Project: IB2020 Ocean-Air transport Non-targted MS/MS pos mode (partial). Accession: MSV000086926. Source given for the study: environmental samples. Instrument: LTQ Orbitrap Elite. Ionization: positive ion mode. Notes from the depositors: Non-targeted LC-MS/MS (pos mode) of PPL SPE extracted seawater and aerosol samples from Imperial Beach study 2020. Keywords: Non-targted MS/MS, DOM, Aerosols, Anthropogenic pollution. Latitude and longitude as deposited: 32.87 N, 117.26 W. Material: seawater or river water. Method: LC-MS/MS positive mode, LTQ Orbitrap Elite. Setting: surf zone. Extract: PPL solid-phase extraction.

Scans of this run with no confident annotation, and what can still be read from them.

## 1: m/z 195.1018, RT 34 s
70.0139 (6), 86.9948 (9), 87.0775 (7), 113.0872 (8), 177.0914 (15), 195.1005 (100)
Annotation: Composition C11H15O3+; not identified further. A better scan would help confirm this.

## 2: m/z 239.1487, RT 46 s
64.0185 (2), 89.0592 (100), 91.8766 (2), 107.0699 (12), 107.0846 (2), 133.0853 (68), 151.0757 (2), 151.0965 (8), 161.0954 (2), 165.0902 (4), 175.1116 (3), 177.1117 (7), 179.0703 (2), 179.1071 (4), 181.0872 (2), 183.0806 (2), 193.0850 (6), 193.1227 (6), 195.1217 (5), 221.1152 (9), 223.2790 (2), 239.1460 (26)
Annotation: Likely pentaethylene glycol, OCCOCCOCCOCCOCCO or a close isomer (C10H22O6, [M+H]+). Class: Organooxygen compounds. (p = 0.80).
Assigned peaks: 89.0592 C4H9O2+ | 107.0699 C4H11O3+ | 133.0853 C6H13O3+ | 151.0965 C6H15O4+ (loss of C4H8O2) | 177.1117 C8H17O4+ (loss of C2H6O2) | 195.1217 C8H19O5+ (loss of C2H4O) | 239.1460 precursor
Structure candidates for C10H22O6 [M+H]+, most likely first: pentaethylene glycol, OCCOCCOCCOCCOCCO (49%) | something else (51%)

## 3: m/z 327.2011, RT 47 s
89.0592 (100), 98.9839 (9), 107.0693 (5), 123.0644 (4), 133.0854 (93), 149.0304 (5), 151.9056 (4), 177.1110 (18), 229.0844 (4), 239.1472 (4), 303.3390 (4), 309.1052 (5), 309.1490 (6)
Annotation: Likely heptaethylene glycol, OCCOCCOCCOCCOCCOCCOCCO or a close isomer (C14H30O8, [M+H]+). (p = 0.79).
Assigned peaks: 89.0592 C4H9O2+ | 107.0693 C4H11O3+ | 123.0644 C4H11O4+ | 133.0854 C6H13O3+ | 177.1110 C8H17O4+ | 239.1472 C10H23O6+ (loss of C4H8O2)
Structure candidates for C14H30O8 [M+H]+, most likely first: heptaethylene glycol, OCCOCCOCCOCCOCCOCCOCCO (42%) | something else (58%)

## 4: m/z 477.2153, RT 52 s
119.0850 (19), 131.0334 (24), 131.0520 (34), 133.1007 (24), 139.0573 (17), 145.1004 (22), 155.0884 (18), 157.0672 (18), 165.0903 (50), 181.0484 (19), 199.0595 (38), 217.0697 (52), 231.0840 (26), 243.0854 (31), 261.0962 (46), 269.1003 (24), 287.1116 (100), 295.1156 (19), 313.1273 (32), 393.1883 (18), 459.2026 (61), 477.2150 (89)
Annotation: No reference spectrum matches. Ranked ion formulas (unconfirmed): C22H37O9S+ (score 0.75, explains 92%). Under C22H37O9S+: main product ions: 459.2026 C22H35O8S+, 393.1883 C21H29O7+, 313.1273 C15H21O7+, 295.1156 C15H19O6+, 287.1116 C13H19O7+, 269.1003 C13H17O6+, 261.0962 C11H17O7+, 243.0854 C11H15O6+, 217.0697 C9H13O6+, 199.0595 C9H11O5+, 181.0484 C9H9O4+, 165.0903 C10H13O2+, 157.0672 C8H13OS+, 155.0884 C9H15S+, 145.1004 C11H13+, 139.0573 C8H11S+, 133.1007 C10H13+, 131.0520 C6H11OS+, 131.0334 C5H7O4+, 119.0850 C9H11+. Mass differences fit H2O to 459.2026.

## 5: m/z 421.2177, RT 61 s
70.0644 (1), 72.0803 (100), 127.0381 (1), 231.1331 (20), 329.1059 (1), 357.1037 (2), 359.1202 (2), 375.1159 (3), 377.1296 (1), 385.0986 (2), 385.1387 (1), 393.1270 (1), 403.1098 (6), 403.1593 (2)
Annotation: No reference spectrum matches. Ranked ion formulas (unconfirmed): C18H33N2O9+ (score 0.41, explains 54%). Low-mass fragments fit 72.0803 C4H10N+.

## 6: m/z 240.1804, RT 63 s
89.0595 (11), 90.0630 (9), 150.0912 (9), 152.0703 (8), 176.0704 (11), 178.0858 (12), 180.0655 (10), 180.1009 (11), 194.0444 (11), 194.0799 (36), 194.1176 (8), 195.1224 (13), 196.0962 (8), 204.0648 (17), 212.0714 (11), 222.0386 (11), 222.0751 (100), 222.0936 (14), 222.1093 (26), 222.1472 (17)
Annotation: Composition C10H26NO5+; not identified further. A better scan would help confirm this.

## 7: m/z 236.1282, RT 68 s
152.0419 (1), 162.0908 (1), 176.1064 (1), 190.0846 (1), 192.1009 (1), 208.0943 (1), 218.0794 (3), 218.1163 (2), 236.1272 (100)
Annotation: Tentative composition C13H18NO3+. (p = 0.61).
Assigned peaks: 162.0908 C10H12NO+ (loss of C3H6O2) | 176.1064 C11H14NO+ (loss of C2H4O2) | 190.0846 C11H12NO2+ (loss of C2H6O) | 192.1009 C11H14NO2+ (loss of C2H4O) | 218.1163 C13H16NO2+ (loss of H2O) | 236.1272 precursor

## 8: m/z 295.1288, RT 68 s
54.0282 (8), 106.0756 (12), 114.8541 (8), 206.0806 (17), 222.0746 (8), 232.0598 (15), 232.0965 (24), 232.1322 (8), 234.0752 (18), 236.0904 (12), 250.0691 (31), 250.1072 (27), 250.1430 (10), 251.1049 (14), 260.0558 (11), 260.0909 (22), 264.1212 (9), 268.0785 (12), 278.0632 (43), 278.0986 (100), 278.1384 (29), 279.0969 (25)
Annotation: Likely formula C14H15NO5 ([M+NH4]+, ion C14H19N2O5+).

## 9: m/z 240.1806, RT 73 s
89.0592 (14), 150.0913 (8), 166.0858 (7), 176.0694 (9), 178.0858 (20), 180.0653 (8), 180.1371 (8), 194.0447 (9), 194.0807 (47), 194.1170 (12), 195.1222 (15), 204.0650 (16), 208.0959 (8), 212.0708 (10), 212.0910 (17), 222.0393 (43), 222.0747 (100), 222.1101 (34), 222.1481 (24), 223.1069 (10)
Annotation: Composition C10H26NO5+; not identified further. A better scan would help confirm this.

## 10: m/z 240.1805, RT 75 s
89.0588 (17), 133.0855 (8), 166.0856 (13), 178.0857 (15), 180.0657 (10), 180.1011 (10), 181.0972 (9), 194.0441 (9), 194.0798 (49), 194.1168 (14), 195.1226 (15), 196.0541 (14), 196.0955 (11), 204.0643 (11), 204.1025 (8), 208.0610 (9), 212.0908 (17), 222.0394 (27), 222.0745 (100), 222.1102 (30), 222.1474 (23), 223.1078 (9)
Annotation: Composition C10H26NO5+; not identified further. A better scan would help confirm this.

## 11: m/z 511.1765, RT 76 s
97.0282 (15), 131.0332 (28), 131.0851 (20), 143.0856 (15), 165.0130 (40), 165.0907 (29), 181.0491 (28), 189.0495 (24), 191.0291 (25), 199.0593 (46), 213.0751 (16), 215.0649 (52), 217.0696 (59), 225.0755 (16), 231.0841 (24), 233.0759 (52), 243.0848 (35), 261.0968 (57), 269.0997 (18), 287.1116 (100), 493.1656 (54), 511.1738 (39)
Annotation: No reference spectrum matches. Formula: undetermined. Low-mass fragments fit 165.0907 C10H13O2+, 131.0851 C10H11+, 131.0332 C5H7O4+, 97.0282 C5H5O2+.

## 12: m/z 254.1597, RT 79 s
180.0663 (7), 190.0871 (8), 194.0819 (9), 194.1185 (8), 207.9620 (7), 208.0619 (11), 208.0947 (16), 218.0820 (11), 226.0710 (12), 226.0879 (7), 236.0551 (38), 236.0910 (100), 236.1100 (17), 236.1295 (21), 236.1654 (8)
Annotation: Composition C10H24NO6+; not identified further. A better scan would help confirm this.

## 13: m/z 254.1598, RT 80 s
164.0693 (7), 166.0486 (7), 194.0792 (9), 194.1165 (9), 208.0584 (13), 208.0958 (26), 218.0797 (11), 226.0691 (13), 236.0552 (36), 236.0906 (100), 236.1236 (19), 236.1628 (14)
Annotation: Composition C10H24NO6+; not identified further. A better scan would help confirm this.

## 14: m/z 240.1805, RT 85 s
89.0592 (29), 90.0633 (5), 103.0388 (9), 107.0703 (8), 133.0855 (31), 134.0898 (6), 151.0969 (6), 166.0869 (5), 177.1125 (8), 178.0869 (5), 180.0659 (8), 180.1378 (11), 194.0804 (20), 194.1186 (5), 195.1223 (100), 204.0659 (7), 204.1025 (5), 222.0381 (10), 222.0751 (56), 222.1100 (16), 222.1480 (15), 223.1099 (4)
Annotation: [M+NH4]+ of C10H22O5; best candidate, uncertain: 3,6,9,12-Tetraoxatetradecan-1-ol, CCOCCOCCOCCOCCO.

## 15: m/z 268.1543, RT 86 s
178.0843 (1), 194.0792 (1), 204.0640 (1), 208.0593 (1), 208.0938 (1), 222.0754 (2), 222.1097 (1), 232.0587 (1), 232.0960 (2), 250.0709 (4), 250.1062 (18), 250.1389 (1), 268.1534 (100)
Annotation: Composition C14H22NO4+; not identified further. Another ion of the same compound would help confirm this.

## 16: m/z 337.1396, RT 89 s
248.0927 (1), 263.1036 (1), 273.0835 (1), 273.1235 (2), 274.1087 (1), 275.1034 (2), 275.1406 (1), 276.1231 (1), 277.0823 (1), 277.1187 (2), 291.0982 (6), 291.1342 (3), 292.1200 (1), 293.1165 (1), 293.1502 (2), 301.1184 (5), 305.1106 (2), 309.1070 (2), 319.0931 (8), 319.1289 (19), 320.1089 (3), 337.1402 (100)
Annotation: Tentative composition C16H21N2O6+. The call may need more than this one scan.

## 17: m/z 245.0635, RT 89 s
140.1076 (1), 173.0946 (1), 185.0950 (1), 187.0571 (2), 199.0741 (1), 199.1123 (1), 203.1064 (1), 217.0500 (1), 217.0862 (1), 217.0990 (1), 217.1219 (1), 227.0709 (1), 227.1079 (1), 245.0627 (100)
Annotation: Tentative composition C8H14NaO7+.

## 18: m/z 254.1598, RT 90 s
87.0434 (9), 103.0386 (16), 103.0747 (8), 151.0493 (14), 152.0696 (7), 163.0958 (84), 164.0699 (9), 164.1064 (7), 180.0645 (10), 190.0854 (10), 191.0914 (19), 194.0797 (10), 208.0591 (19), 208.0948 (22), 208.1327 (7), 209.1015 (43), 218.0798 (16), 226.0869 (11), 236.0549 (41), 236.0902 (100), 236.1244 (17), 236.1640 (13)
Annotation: Composition C10H24NO6+; not identified further. A better scan would help confirm this.

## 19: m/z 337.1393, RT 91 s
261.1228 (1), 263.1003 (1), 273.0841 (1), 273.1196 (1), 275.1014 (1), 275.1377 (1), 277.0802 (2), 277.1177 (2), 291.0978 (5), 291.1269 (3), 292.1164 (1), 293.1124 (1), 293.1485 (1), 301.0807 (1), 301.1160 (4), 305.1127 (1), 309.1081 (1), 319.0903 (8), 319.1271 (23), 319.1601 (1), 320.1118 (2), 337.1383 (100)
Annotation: Tentative composition C16H21N2O6+. (p = 0.85).
Assigned peaks: 261.1228 C14H17N2O3+ (loss of C2H4O3) | 275.1014 C14H15N2O4+ (loss of C2H6O2) | 275.1377 C15H19N2O3+ (loss of CH2O3) | 277.0802 C13H13N2O5+ (loss of C3H8O) | 277.1177 C14H17N2O4+ (loss of C2H4O2) | 292.1164 C15H18NO5+ (loss of CH3NO) | 293.1124 C14H17N2O5+ (loss of C2H4O) | 293.1485 C15H21N2O4+ (loss of CO2) | 305.1127 C15H17N2O5+ (loss of CH4O) | 319.1271 C16H19N2O5+ (loss of H2O) | 320.1118 C16H18NO6+ (loss of NH3) | 337.1383 precursor

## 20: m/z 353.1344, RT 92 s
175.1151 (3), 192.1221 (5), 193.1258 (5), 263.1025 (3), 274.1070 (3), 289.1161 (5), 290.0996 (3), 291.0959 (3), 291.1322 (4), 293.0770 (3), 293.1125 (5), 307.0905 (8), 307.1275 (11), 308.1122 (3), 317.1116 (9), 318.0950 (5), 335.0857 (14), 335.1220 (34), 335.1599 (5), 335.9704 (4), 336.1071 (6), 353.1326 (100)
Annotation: Tentative composition C16H21N2O7+. A better scan would help confirm this. (p = 0.85).
Assigned peaks: 263.1025 C13H15N2O4+ (loss of C3H6O3) | 274.1070 C15H16NO4+ (loss of CH5NO3) | 291.0959 C14H15N2O5+ (loss of C2H6O2) | 291.1322 C15H19N2O4+ (loss of CH2O3) | 293.1125 C14H17N2O5+ (loss of C2H4O2) | 307.0905 C14H15N2O6+ (loss of C2H6O) | 307.1275 C15H19N2O5+ (loss of CH2O2) | 308.1122 C15H18NO6+ (loss of CH3NO) | 317.1116 C16H17N2O5+ (loss of 2 H2O) | 335.1220 C16H19N2O6+ (loss of H2O) | 336.1071 C16H18NO7+ (loss of NH3) | 353.1326 precursor

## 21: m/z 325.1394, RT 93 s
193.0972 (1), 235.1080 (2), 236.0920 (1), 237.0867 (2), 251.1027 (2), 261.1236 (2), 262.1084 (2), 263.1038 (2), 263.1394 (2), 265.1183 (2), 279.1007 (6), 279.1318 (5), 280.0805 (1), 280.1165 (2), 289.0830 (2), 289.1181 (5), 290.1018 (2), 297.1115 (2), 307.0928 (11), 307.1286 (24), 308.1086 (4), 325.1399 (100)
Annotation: Likely formula C15H20N2O6 ([M+H]+, ion C15H21N2O6+). (p = 0.80).
Assigned peaks: 193.0972 C10H13N2O2+ | 237.0867 C11H13N2O4+ (loss of C4H8O2) | 280.0805 C13H14NO6+ (loss of C2H7N) | 280.1165 C14H18NO5+ (loss of CH3NO) | 289.1181 C15H17N2O4+ (loss of 2 H2O) | 290.1018 C15H16NO5+ (loss of H2O + NH3) | 307.1286 C15H19N2O5+ (loss of H2O) | 325.1399 precursor

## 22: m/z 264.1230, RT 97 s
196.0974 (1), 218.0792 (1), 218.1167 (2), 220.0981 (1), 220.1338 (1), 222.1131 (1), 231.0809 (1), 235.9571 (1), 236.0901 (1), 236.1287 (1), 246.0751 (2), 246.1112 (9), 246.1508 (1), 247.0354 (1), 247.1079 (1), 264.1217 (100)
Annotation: Tentative composition C14H18NO4+. Another ion of the same compound would help confirm this. (p = 0.89).
Assigned peaks: 218.1167 C13H16NO2+ (loss of CH2O2) | 236.0901 C12H14NO4+ (loss of C2H4) | 246.1112 C14H16NO3+ (loss of H2O) | 264.1217 precursor
